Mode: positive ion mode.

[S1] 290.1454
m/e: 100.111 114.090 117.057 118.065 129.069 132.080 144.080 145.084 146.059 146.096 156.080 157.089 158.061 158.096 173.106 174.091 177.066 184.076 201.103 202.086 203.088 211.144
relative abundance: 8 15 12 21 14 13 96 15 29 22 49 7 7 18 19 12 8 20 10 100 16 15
Ranked ion formulas (unconfirmed): C15H20N3O3+, score 0.17. Low-mass fragments fit 100.111 C6H14N+. Observed at 4.4 min.

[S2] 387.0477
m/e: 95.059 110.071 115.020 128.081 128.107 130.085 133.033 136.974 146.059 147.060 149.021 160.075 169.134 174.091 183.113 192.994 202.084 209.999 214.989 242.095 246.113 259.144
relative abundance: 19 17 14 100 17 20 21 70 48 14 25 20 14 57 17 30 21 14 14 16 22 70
Not annotated. Observed at 4.4 min.

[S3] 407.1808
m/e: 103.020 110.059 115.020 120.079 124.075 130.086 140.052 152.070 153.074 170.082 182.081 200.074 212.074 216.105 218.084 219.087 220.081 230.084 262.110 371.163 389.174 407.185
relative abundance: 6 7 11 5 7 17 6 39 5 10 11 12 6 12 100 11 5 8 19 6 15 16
Ranked ion formulas (unconfirmed): C17H31N2O7S+, score 0.28. Losses from the precursor: H2O to 389.174. Observed at 4.5 min.

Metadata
Organism: Photorhabdus or Xenorhabdus
MS platform: impact
Preparation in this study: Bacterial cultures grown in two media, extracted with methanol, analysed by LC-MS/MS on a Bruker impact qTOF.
Material: bacterial culture extract
Method: Bruker impact qTOF LC-MS/MS
Extract: methanol
Project: PhotoXeno Thai screen
Keywords: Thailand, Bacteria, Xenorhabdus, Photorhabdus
